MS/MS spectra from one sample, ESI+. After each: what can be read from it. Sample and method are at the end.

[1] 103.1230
1. 58.0655/6 C3H8N+
2. 60.0811/27 C3H10N+
3. 69.0701/6
4. 86.0964/100 C5H12N+
5. 87.0996/6
Annotation: Likely Cadaverine, NCCCCCN (C5H14N2, [M+H]+). Confidence 0.73. Observed at 0.2 min.
Candidates for C5H14N2 [M+H]+, with the chance of each: Cadaverine, NCCCCCN 0.73; not listed 0.27

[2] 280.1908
1. 58.0656/100 C3H8N+
2. 72.0810/9 C4H10N+
3. 84.0809/25 C5H10N+
4. 86.0965/73 C5H12N+
5. 120.0810/17 C8H10N+
6. 130.0865/11 C6H12NO2+
7. 132.1022/86 C6H14NO2+
8. 138.0665/84
9. 262.1802/23 C16H24NO2+
10. 280.1903/27 C16H26NO3+ (precursor)
Annotation: Likely formula C16H25NO3 ([M+H]+, ion C16H26NO3+). Confidence 0.81. Observed at 0.4 min.
Candidates for C16H25NO3 [M+H]+, with the chance of each: Axomadol, COc1cccc(C2(O)CC(O)CCC2CN(C)C)c1 0.14; not listed 0.86

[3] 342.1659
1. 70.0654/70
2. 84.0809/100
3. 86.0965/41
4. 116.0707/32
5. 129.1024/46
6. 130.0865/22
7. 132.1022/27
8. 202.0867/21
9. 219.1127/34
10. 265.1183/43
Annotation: Reads as metal adduct ion. Confidence 0.58. Observed at 0.4 min.

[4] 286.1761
1. 70.0655/17 C4H8N+
2. 72.0811/36 C4H10N+
3. 84.0809/6 C5H10N+
4. 86.0965/28 C5H12N+
5. 116.0708/100 C5H10NO2+
6. 117.0740/6
7. 143.1182/41 C7H15N2O+
8. 159.1493/6 C8H19N2O+
9. 171.1129/11 C8H15N2O2+
10. 185.1652/18 C10H21N2O+
Annotation: Tentatively Ala-Val-Pro, CC(N)C(=O)NC(C(=O)N1CCCC1C(=O)O)C(C)C or a related isomer (C13H23N3O4, [M+H]+). Confidence 0.51. Observed at 0.6 min.
Candidates for C13H23N3O4 [M+H]+, with the chance of each: Ala-Val-Pro, CC(N)C(=O)NC(C(=O)N1CCCC1C(=O)O)C(C)C 0.51; Val-Ala-Pro, CC(NC(=O)C(N)C(C)C)C(=O)N1CCCC1C(=O)O 0.04; CC(C)CC(N)C(=O)NCC(=O)N1CCCC1C(=O)O 0.04; not listed 0.41

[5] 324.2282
1. 70.0654/16 C4H8N+
2. 72.0810/10 C4H10N+
3. 84.0809/22 C5H10N+
4. 86.0965/13 C5H12N+
5. 116.0707/8 C5H10NO2+
6. 120.0810/11 C8H10N+
7. 130.0867/8 C6H12NO2+
8. 162.0218/7
9. 238.1432/6 C13H20NO3+
10. 324.2282/100 C17H30N3O3+ (precursor)
Annotation: Best ion formula, uncertain: C17H30N3O3+. The call may need more than this one scan. Confidence 0.73. Observed at 0.6 min.
Candidates for C17H29N3O3 [M+H]+, with the chance of each: COc1cc(CCC(=O)NCCCNCCCCN)ccc1O (in silico) 0.12; not listed 0.88

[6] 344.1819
1. 70.0654/19 C4H8N+
2. 72.0810/37 C4H10N+
3. 86.0965/58 C5H12N+
4. 116.0707/100 C5H10NO2+
5. 118.0863/28 C5H12NO2+
6. 182.1291/20 C9H16N3O+
7. 183.1131/31 C9H15N2O2+
8. 185.1651/14 C10H21N2O+
9. 201.1238/10 C9H17N2O3+
10. 229.1183/11 C10H17N2O4+
Annotation: Tentatively Leu-Asp-Pro, CC(C)CC(N)C(=O)NC(CC(=O)O)C(=O)N1CCCC1C(=O)O or a related isomer (C15H25N3O6, [M+H]+). Confidence 0.51. Observed at 0.7 min.
Candidates for C15H25N3O6 [M+H]+, with the chance of each: Leu-Asp-Pro, CC(C)CC(N)C(=O)NC(CC(=O)O)C(=O)N1CCCC1C(=O)O 0.17; Ile-Asp-Pro, CCC(C)C(N)C(=O)NC(CC(=O)O)C(=O)N1CCCC1C(=O)O 0.06; not listed 0.77

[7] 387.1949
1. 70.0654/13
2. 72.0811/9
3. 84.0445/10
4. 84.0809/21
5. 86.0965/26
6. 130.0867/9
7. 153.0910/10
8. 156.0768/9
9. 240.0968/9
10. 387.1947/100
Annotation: Tentative formulas, best first: C18H31N2O5S+ (score 0.72, explains 83%). The first would be C18H30N2O5S as [M+H]+. Under C18H31N2O5S+: fragment formulas: 153.0910 C9H13O2+, 130.0867 C6H12NO2+, 86.0965 C5H12N+, 84.0809 C5H10N+, 84.0445 C4H6NO+, 72.0811 C4H10N+, 70.0654 C4H8N+. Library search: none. Observed at 0.8 min.

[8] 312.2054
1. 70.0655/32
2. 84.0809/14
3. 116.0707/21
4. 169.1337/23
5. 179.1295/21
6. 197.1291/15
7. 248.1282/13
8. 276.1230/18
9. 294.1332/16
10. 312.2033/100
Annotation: Fragments with one fitting formula: 169.1337 C9H17N2O+, 84.0809 C5H10N+, 70.0655 C4H8N+. Possible markers: 84.0809 (lysine or pipecolate immonium), 70.0655 (proline immonium). No formula scored well. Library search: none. Observed at 0.9 min.

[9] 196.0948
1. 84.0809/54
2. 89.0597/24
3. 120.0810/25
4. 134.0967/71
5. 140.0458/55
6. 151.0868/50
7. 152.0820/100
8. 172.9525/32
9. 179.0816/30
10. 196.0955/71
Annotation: Best ion formula, uncertain: C8H15NNaO3+. Another ion of the same compound would help confirm this. Observed at 1.0 min.

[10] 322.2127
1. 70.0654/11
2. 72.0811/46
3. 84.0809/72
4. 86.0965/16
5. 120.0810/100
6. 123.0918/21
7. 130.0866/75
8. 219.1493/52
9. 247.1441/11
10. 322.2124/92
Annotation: Tentative formulas, best first: C17H28N3O3+ (score 0.79, explains 94%). The first would be C17H27N3O3 as [M+H]+. Under C17H28N3O3+: fragment formulas: 247.1441 C14H19N2O2+, 219.1493 C13H19N2O+, 130.0866 C6H12NO2+, 123.0918 C7H11N2+, 120.0810 C8H10N+, 86.0965 C5H12N+, 84.0809 C5H10N+, 72.0811 C4H10N+, 70.0654 C4H8N+. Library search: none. Observed at 1.1 min.

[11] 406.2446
1. 70.0654/10 C4H8N+
2. 84.0445/6 C4H6NO+
3. 84.0809/7 C5H10N+
4. 116.0708/35 C5H10NO2+
5. 136.0760/16 C8H10NO+
6. 188.0710/7 C11H10NO2+
7. 247.1076/8 C13H15N2O3+
8. 265.1182/8 C13H17N2O4+
9. 281.1862/9 C15H25N2O3+
10. 406.2450/100 C20H32N5O4+ (precursor)
Annotation: Best ion formula, uncertain: C20H32N5O4+. Confidence 0.66. Observed at 1.1 min.

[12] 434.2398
1. 70.0654/14 C4H8N+
2. 72.0811/62 C4H10N+
3. 84.0809/14 C5H10N+
4. 86.0966/24 C5H12N+
5. 116.0708/10 C5H10NO2+
6. 166.0977/14 C8H12N3O+
7. 188.0710/23 C11H10NO2+
8. 191.0711/10 C11H11O3+
9. 231.1698/26 C11H23N2O3+
10. 434.2397/100 C21H32N5O5+ (precursor)
Annotation: Best ion formula, uncertain: C21H32N5O5+. Confidence 0.61. Observed at 1.1 min.

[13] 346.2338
1. 72.0811/9 C4H10N+
2. 86.0965/100 C5H12N+
3. 87.0999/5
4. 199.1810/38 C11H23N2O+
5. 227.1754/12 C12H23N2O2+
Annotation: Tentatively Leu-Leu-Thr, CC(C)CC(N)C(=O)NC(CC(C)C)C(=O)NC(C(=O)O)C(C)O or a related isomer (C16H31N3O5, [M+H]+). Likely class: Polypeptides. Confidence 0.51. Observed at 1.3 min.

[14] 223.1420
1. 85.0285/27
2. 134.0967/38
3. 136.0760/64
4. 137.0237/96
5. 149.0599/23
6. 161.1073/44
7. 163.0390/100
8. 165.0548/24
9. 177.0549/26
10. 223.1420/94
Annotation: Ion formula C10H20N2NaO2+; adduct and structure open. Another ion of the same compound would help confirm this. Some main peaks are unassigned, so the spectrum may be mixed. Observed at 1.4 min.

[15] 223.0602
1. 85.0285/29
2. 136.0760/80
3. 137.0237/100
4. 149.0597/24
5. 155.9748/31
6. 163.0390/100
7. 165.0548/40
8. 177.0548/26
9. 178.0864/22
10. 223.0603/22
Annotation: Losses from the precursor: CH2O2 to 177.0548, C2H4O2 to 163.0390, C2H2O3 to 149.0597. Fragments with one fitting formula: 85.0285 C4H5O2+. No formula scored well. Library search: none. Observed at 1.4 min.

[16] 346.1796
1. 70.0655/21 C4H8N+
2. 72.0811/77 C4H10N+
3. 84.0809/23 C5H10N+
4. 86.0965/56 C5H12N+
5. 116.0708/100 C5H10NO2+
6. 132.1022/15 C6H14NO2+
7. 143.0818/20 C6H11N2O2+
8. 155.1180/64 C8H15N2O+
9. 203.1217/42 C9H19N2OS+
10. 229.1186/22 C10H17N2O4+
Annotation: Tentatively Val-Met-Pro, CSCCC(NC(=O)C(N)C(C)C)C(=O)N1CCCC1C(=O)O or a related isomer (C15H27N3O4S, [M+H]+). Likely class: Carboxylic acids and derivatives. Confidence 0.60. Observed at 1.5 min.
Candidates for C15H27N3O4S [M+H]+, with the chance of each: Val-Met-Pro, CSCCC(NC(=O)C(N)C(C)C)C(=O)N1CCCC1C(=O)O 0.60; not listed 0.40

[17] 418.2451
1. 70.0655/11 C4H8N+
2. 72.0810/14 C4H10N+
3. 84.0809/16 C5H10N+
4. 86.0965/24 C5H12N+
5. 116.0707/13 C5H10NO2+
6. 122.0717/28 C6H8N3+
7. 150.1026/19 C8H12N3+
8. 219.1606/10 C12H19N4+
9. 254.1390/13 C13H20NO4+
10. 418.2446/100 C21H32N5O4+ (precursor)
Annotation: Best ion formula, uncertain: C21H32N5O4+. Confidence 0.58. Observed at 1.5 min.
Candidates for C21H31N5O4 [M+H]+, with the chance of each: O=C1C(O)C2(CCCC2)C(O)C(=O)N1CCCCN1CCN(c2ncccn2)CC1 0.22; O=C1OC(C(=O)NCCCCN2CCN(c3ncccn3)CC2)C2(CCCC2)C1O (in silico) 0.03; not listed 0.75

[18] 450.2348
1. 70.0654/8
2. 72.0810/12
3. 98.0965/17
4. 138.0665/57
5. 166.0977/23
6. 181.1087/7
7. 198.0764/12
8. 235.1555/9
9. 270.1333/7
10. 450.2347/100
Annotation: Fragments with one fitting formula: 166.0977 C8H12N3O+, 138.0665 C6H8N3O+, 98.0965 C6H12N+, 72.0810 C4H10N+, 70.0654 C4H8N+. Tentative formulas, best first: C21H32N5O6+ (score 0.34, explains 94%). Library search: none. Observed at 1.6 min.

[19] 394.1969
1. 70.0655/9 C4H8N+
2. 72.0810/47 C4H10N+
3. 84.0809/12 C5H10N+
4. 86.0965/13 C5H12N+
5. 120.0810/100 C8H10N+
6. 136.0761/16 C8H10NO+
7. 148.0608/11 C5H10NO4+
8. 219.1491/54 C13H19N2O+
9. 220.1532/12
10. 247.1445/13 C14H19N2O2+
Annotation: Tentatively Val-Phe-Glu, CC(C)C(N)C(=O)NC(Cc1ccccc1)C(=O)NC(CCC(=O)O)C(=O)O or a related isomer (C19H27N3O6, [M+H]+). Confidence 0.52. Observed at 1.6 min.
Candidates for C19H27N3O6 [M+H]+, with the chance of each: Val-Phe-Glu, CC(C)C(N)C(=O)NC(Cc1ccccc1)C(=O)NC(CCC(=O)O)C(=O)O 0.52; not listed 0.48

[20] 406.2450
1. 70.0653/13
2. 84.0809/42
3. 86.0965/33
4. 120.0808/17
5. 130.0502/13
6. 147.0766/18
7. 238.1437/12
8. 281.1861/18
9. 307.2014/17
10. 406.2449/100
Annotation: Tentative formulas, best first: C20H32N5O4+ (score 0.59, explains 100%). The first would be C20H31N5O4 as [M+H]+. Under C20H32N5O4+: main product ions: 307.2014 C17H27N2O3+, 281.1861 C15H25N2O3+, 238.1437 C13H20NO3+, 147.0766 C5H11N2O3+, 130.0502 C5H8NO3+, 120.0808 C8H10N+, 86.0965 C5H12N+, 84.0809 C5H10N+, 70.0653 C4H8N+. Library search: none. Observed at 1.9 min.

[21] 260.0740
1. 84.0808/5
2. 86.0965/18
3. 142.1228/14
4. 143.1069/5
5. 145.0762/17
6. 170.0600/28 C11H8NO+
7. 185.1287/10
8. 188.0709/69 C11H10NO2+
9. 241.1547/12
10. 260.0739/100 C14H14NO2S+ (precursor)
Annotation: Best ion formula, uncertain: C14H14NO2S+. Confidence 0.55. Observed at 1.9 min.

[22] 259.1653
1. 86.0965/90 C5H12N+
2. 142.1229/81 C8H16NO+
3. 143.1069/19 C8H15O2+
4. 145.0763/29 C9H9N2+
5. 159.1493/16 C8H19N2O+
6. 168.1019/18 C9H14NO2+
7. 170.0601/55
8. 185.1288/62 C9H17N2O2+
9. 188.0709/100
10. 241.1547/88 C12H21N2O3+
Annotation: Best ion formula, uncertain: C12H23N2O4+. Confidence 0.53. Observed at 1.9 min.

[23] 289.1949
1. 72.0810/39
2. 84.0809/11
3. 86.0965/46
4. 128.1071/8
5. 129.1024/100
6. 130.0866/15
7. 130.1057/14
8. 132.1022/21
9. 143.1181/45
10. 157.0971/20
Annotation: Likely formula C13H25N3O4 ([M+H]+, ion C13H26N3O4+). What was isolated is the M+1 isotope of that ion. Confidence 0.78. Observed at 1.9 min.

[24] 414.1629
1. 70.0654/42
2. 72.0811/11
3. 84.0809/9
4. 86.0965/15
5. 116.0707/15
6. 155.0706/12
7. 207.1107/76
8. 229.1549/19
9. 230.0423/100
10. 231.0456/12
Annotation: Fragments with one fitting formula: 155.0706 C8H11O3+, 116.0707 C5H10NO2+, 86.0965 C5H12N+, 84.0809 C5H10N+, 72.0811 C4H10N+, 70.0654 C4H8N+. Possible markers: 70.0654 (proline immonium). No formula scored well. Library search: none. Observed at 2.0 min.

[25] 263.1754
1. 70.0654/11 C4H8N+
2. 72.0810/27 C4H10N+
3. 84.0445/16 C4H6NO+
4. 84.0809/94 C5H10N+
5. 91.0542/13 C7H7+
6. 116.0707/68 C5H10NO2+
7. 120.0809/54 C8H10N+
8. 129.0660/16 C5H9N2O2+
9. 130.0501/100
10. 136.0759/15 C8H10NO+
Annotation: Ion formula C15H23N2O2+; adduct and structure open. Confidence 0.94. Observed at 2.0 min.

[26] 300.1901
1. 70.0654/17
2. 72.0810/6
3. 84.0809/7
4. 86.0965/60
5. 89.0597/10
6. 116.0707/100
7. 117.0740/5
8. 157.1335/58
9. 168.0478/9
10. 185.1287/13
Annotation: Fragments with one fitting formula: 157.1335 C8H17N2O+, 116.0707 C5H10NO2+, 89.0597 C4H9O2+, 86.0965 C5H12N+, 84.0809 C5H10N+, 72.0810 C4H10N+, 70.0654 C4H8N+. Possible markers: 86.0965 (leucine or isoleucine immonium), 70.0654 (proline immonium). No formula scored well. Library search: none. Observed at 2.0 min.

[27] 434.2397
1. 70.0654/5 C4H8N+
2. 72.0810/6 C4H10N+
3. 98.0964/7 C6H12N+
4. 122.0714/49 C6H8N3+
5. 138.0665/15 C6H8N3O+
6. 148.0871/5 C8H10N3+
7. 150.1026/12 C8H12N3+
8. 166.0976/4 C8H12N3O+
9. 198.0765/4 C9H12NO4+
10. 434.2396/100 C21H32N5O5+ (precursor)
Annotation: Best ion formula, uncertain: C21H32N5O5+. Confidence 0.59. Observed at 2.0 min.

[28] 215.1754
1. 86.0601/6 C4H8NO+ from *CNC(=O)CC
2. 86.0965/81 C5H12N+
3. 128.1072/10 C7H14NO+ from *CCCCNC(=O)CC
4. 142.1228/70 C8H16NO+ from *CCCCCNC(=O)CC
5. 143.1261/7
6. 145.1337/17 C7H17N2O+
7. 159.1491/100 C8H19N2O+ from *NCCCCCNC(=O)CC
8. 160.1523/10
9. 181.0860/6
10. 215.1754/41 C11H23N2O2+ (precursor)
Annotation: Likely N-[5-(propanoylamino)pentyl]propanamide, CCC(=O)NCCCCCNC(=O)CC (C11H22N2O2, [M+H]+). Confidence 0.74. Observed at 2.2 min.
Candidates for C11H22N2O2 [M+H]+, with the chance of each: N-[5-(propanoylamino)pentyl]propanamide, CCC(=O)NCCCCCNC(=O)CC 0.74; not listed 0.26

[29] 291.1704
1. 70.0654/12 C4H8N+
2. 72.0810/10 C4H10N+
3. 84.0809/100 C5H10N+
4. 86.0965/18 C5H12N+
5. 116.0707/10 C5H10NO2+
6. 129.1024/10 C6H13N2O+
7. 132.0844/84
8. 245.1648/98 C15H21N2O+
9. 246.1686/17
10. 291.1706/56 C16H23N2O3+ (precursor)
Annotation: Likely formula C16H22N2O3 ([M+H]+, ion C16H23N2O3+). Confidence 0.83. Observed at 2.2 min.
Candidates for C16H22N2O3 [M+H]+, with the chance of each: O=C(O)C(CCc1ccccc1)NC1CCCCNC1=O (in silico) 0.15; not listed 0.85

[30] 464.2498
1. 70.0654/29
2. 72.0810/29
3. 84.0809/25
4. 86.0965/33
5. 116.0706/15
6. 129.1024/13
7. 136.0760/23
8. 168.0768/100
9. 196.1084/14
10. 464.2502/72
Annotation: Best ion formula, uncertain: C21H38NO10+. This scan alone may not settle the call. Confidence 0.76. Observed at 2.2 min.
